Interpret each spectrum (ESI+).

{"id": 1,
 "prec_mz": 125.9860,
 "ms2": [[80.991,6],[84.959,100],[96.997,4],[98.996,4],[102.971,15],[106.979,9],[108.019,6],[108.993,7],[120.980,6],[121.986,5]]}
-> Probably not a sample metabolite as such: magnesium adduct ion, MgC3H4NOS+. Estimated probability 0.61. RT = 27 s

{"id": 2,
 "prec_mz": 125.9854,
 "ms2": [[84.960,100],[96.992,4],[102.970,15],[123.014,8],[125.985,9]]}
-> Probably not a sample metabolite as such: calcium adduct ion, CaC3H4NO2+. This scan alone may not settle the call. Estimated probability 0.79. RT = 28 s

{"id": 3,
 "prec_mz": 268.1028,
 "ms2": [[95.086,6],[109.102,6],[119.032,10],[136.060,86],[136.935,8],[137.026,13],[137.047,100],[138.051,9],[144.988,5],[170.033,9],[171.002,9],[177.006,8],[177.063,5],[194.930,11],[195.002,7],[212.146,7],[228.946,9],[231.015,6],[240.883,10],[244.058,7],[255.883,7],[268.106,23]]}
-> Likely Adenosine, Nc1ncnc2c1ncn2C1OC(CO)C(O)C1O (C10H13N5O4, [M+H]+). Estimated probability 0.76. RT = 31 s.
Structure candidates for C10H13N5O4 [M+H]+, most likely first: Adenosine, Nc1ncnc2c1ncn2C1OC(CO)C(O)C1O: 0.76 | none of these: 0.24
Assigned peaks: m/z 268.106 C10H14N5O4+ precursor | m/z 136.060 C4H10NO4+ | m/z 95.086 C7H11+

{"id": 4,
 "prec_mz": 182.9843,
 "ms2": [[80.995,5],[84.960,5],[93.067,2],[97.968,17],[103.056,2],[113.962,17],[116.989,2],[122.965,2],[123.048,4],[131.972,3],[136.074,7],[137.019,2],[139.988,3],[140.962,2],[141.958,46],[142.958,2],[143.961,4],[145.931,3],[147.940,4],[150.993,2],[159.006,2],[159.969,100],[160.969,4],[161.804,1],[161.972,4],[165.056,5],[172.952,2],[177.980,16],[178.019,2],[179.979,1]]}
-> Likely inorganic or metal-containing ion. Estimated probability 0.80. RT = 32 s

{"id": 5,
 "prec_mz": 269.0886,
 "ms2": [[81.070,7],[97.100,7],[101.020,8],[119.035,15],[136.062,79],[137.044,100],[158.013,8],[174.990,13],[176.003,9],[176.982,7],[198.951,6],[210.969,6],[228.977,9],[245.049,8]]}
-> Likely Inosine, O=c1nc[nH]c2c1ncn2C1OC(CO)C(O)C1O (C10H12N4O5, [M+H]+). Estimated probability 0.85. RT = 33 s.
Structure candidates for C10H12N4O5 [M+H]+, most likely first: Inosine, O=c1nc[nH]c2c1ncn2C1OC(CO)C(O)C1O: 0.85 | none of these: 0.15
Assigned peaks: m/z 137.044 C4H9O5+ | m/z 97.100 C7H13+ | m/z 81.070 C6H9+

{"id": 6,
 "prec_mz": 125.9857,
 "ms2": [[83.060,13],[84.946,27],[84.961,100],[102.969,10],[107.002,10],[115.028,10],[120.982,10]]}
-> Probably not a sample metabolite as such: calcium adduct ion, CaC3H4NO2+. This scan alone may not settle the call. Estimated probability 0.81. RT = 33 s

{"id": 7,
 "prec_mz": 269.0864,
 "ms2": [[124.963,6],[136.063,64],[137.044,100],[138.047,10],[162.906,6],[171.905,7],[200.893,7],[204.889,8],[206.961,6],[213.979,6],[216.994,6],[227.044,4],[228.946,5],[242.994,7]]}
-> Likely Inosine, O=c1nc[nH]c2c1ncn2C1OC(CO)C(O)C1O (C10H12N4O5, [M+H]+). Estimated probability 0.87. RT = 33 s.
Structure candidates for C10H12N4O5 [M+H]+, most likely first: Inosine, O=c1nc[nH]c2c1ncn2C1OC(CO)C(O)C1O: 0.87 | none of these: 0.13
Assigned peaks: m/z 137.044 C4H9O5+

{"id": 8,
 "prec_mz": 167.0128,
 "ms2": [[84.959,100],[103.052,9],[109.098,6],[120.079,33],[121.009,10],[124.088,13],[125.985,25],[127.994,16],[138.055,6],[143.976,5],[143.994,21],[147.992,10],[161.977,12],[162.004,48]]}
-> Likely inorganic or metal-containing ion. This scan alone may not settle the call. Estimated probability 0.67. RT = 34 s

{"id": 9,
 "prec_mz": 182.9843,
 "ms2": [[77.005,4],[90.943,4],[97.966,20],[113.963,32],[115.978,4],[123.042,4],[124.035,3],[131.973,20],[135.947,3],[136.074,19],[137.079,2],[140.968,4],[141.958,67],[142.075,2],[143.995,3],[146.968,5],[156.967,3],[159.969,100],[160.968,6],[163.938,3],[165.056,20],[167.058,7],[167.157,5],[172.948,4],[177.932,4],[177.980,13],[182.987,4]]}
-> Likely inorganic or metal-containing ion. Estimated probability 0.80. RT = 35 s

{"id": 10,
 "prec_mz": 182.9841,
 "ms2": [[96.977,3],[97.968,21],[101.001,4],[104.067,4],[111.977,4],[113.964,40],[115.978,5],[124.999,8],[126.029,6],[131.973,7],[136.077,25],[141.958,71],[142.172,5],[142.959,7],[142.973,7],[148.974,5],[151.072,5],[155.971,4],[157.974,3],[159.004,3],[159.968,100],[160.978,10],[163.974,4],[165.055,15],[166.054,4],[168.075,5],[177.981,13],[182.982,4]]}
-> Likely inorganic or metal-containing ion. Estimated probability 0.80. RT = 36 s

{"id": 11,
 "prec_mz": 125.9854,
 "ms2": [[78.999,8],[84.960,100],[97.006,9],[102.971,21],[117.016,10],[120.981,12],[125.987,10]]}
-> Probably not a sample metabolite as such: calcium adduct ion, CaC3H4NO2+. This scan alone may not settle the call. Estimated probability 0.87. RT = 37 s

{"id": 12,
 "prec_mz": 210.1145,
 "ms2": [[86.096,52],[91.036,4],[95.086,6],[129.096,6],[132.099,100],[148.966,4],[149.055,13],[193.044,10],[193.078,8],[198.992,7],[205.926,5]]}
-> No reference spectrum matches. Formula: undetermined. Fragments with one fitting formula: 86.096 C5H12N+. RT = 38 s

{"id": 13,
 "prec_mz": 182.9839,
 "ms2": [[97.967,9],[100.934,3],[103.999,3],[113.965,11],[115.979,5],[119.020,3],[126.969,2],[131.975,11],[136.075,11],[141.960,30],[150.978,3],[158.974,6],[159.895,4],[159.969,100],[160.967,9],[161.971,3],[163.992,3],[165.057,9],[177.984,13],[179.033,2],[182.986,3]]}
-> Likely inorganic or metal-containing ion. Estimated probability 0.80. RT = 39 s

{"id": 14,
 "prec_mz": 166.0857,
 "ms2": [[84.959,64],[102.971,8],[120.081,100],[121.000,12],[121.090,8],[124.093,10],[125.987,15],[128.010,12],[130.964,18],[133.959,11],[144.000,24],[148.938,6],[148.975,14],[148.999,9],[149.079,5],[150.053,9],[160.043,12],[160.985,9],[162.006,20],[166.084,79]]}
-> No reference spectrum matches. Formula: undetermined. Precursor loses CH2O2 to 120.081. Fragments with one fitting formula: 120.081 C8H10N+. RT = 44 s

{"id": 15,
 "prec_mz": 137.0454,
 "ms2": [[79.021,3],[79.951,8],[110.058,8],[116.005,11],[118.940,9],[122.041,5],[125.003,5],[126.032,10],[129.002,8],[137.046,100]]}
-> Best ion formula, uncertain: C5H5N4O+. This scan alone may not settle the call. RT = 45 s

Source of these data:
Acquired on: maXis
Preparation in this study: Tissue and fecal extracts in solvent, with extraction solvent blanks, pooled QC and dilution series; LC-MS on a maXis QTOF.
Run type: pooled QC
Title: CalTech murine model autism study
Keywords: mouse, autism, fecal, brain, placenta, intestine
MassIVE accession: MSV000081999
